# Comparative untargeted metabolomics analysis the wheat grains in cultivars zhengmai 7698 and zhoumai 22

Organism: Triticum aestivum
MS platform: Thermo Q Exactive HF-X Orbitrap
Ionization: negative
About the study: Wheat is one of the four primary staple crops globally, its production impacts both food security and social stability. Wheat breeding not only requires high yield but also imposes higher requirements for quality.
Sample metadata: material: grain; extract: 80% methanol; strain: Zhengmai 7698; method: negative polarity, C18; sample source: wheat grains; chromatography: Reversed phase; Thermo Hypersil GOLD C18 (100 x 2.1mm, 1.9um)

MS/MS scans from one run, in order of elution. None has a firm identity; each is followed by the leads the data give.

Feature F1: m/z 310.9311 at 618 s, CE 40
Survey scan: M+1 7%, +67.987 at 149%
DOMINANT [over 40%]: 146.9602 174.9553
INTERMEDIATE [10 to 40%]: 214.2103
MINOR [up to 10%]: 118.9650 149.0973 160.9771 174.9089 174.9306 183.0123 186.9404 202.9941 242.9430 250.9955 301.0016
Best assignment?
Likely inorganic or metal-containing ion.

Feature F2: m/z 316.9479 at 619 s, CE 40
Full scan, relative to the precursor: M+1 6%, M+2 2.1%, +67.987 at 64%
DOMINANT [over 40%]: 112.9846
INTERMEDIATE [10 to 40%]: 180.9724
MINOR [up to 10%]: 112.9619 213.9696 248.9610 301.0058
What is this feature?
Probably not a sample metabolite as such: salt cluster ion, C5HO6F6Na2-.

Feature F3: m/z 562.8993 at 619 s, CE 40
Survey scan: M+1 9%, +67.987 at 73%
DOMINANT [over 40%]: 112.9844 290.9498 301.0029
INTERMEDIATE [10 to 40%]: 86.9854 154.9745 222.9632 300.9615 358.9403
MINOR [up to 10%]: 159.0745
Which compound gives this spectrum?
Likely inorganic or metal-containing ion.

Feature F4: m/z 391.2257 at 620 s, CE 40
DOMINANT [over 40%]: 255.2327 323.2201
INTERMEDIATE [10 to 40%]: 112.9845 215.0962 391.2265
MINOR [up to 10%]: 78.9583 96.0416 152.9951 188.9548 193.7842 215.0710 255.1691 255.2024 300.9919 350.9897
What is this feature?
Ion formula C19H36O6P-; adduct and structure open. Another ion of the same compound would help confirm this. The spectrum may be mixed.

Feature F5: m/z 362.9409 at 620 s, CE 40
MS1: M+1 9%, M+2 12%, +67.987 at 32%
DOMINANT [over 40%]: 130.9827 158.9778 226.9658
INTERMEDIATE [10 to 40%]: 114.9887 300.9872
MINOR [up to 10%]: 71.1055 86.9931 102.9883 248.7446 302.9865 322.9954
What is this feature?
Likely inorganic or metal-containing ion.

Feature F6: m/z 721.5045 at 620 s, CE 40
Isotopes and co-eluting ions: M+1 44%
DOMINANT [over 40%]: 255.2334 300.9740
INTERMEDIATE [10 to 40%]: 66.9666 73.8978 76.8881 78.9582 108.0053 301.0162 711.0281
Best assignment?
Ion formula C38H74O10P-; adduct and structure open. This scan alone may not settle the call.

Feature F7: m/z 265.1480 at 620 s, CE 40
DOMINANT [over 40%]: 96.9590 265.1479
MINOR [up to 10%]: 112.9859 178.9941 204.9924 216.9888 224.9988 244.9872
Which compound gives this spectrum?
Tentative formulas, best first: C12H25O4S- (score 0.41, explains 39%).

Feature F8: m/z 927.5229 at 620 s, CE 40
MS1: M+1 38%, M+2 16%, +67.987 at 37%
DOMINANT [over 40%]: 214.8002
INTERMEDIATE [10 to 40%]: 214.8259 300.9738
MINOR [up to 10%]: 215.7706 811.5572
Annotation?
Best ion formula, uncertain: C48H80O15P-. This scan alone may not settle the call. Some main peaks are unassigned, so the spectrum may be mixed.

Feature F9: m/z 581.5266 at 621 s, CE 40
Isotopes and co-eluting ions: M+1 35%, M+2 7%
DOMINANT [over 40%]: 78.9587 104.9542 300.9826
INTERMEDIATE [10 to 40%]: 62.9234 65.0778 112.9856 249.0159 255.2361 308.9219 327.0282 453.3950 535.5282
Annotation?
Likely inorganic or metal-containing ion.

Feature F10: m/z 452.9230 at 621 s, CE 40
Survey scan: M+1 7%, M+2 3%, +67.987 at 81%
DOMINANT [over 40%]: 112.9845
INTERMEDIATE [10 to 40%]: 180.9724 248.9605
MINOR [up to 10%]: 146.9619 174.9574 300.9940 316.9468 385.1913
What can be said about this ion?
Likely inorganic or metal-containing ion.

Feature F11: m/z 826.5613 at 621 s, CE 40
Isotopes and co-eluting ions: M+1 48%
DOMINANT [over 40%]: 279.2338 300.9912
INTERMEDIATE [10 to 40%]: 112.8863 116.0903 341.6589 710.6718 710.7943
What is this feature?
Best ion formula, uncertain: C45H81NO10P-.

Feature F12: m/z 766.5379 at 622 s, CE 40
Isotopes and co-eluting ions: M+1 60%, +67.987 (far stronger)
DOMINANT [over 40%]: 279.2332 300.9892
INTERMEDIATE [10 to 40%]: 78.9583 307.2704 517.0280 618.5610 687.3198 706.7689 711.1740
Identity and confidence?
Best ion formula, uncertain: C43H77NO8P-.

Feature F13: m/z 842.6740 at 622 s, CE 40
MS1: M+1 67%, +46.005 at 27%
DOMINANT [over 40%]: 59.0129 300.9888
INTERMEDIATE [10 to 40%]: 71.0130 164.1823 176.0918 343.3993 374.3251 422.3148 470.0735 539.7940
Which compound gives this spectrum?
Best ion formula, uncertain: C48H92NO10-.

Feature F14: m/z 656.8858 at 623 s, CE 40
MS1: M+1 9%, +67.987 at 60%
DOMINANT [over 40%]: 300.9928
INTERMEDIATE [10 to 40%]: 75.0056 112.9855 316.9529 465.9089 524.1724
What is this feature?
Likely inorganic or metal-containing ion. This scan alone may not settle the call.

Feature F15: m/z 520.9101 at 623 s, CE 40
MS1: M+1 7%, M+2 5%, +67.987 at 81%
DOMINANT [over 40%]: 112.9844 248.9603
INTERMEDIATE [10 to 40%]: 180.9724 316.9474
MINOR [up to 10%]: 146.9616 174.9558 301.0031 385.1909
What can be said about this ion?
Likely inorganic or metal-containing ion.

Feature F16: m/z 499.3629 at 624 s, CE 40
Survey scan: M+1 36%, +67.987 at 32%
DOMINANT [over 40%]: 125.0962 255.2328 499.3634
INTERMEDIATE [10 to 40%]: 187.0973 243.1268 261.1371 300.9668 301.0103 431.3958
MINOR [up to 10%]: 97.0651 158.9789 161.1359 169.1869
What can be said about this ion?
No confident match or formula.

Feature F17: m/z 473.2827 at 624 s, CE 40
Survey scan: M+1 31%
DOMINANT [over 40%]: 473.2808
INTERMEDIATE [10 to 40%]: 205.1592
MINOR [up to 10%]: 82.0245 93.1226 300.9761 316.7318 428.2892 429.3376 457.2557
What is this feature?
Best ion formula, uncertain: C28H42O4P-. This scan alone may not settle the call.

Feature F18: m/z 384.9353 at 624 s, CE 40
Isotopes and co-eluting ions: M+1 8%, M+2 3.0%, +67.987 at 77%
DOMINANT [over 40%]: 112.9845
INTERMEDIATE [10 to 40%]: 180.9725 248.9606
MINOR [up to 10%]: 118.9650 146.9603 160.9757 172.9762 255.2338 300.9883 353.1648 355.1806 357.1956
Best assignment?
Probably not a sample metabolite as such: salt cluster ion, C6O6F9Na2-.

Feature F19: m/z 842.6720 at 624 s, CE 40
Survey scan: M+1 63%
DOMINANT [over 40%]: 214.2516 [C14H32N-]
INTERMEDIATE [10 to 40%]: 59.0130 [C2H3O2-] 214.2270 300.9656 301.0054
MINOR [up to 10%]: 89.0244 [C3H5O3-] 526.0881
Best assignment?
C48H92NO10-; most likely C48H93NO10 as [M-H]-. No structure assigned.

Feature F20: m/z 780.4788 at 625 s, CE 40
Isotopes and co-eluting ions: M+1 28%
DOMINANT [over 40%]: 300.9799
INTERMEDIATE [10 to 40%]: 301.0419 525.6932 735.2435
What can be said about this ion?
Best ion formula, uncertain: C42H71NO10P-. This scan alone may not settle the call.

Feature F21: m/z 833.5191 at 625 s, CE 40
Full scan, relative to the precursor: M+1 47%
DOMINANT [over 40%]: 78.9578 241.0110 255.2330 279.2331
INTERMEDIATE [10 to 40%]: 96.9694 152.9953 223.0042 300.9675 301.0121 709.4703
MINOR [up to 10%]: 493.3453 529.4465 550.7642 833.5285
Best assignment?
Ion formula C43H78O13P-; adduct and structure open.

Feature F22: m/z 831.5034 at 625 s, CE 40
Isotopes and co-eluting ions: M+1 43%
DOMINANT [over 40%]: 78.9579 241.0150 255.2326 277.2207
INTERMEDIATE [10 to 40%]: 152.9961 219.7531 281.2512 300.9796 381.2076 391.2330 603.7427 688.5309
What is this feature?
Best ion formula, uncertain: C43H76O13P-. This scan alone may not settle the call.

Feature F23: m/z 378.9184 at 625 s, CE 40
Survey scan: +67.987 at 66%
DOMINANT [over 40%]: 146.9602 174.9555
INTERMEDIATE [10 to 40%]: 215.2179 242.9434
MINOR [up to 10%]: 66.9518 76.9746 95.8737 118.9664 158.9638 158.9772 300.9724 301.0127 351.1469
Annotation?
Likely inorganic or metal-containing ion.

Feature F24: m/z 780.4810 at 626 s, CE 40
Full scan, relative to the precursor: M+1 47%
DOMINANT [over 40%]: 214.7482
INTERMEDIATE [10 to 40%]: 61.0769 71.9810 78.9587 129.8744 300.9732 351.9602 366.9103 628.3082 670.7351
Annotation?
Best ion formula, uncertain: C42H71NO10P-. This scan alone may not settle the call. Some main peaks are unassigned, so the spectrum may be mixed.

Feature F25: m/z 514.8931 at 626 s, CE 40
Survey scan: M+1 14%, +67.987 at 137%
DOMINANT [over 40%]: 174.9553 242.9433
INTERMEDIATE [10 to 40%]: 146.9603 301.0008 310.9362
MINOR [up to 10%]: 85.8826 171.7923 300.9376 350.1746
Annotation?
Likely inorganic or metal-containing ion.
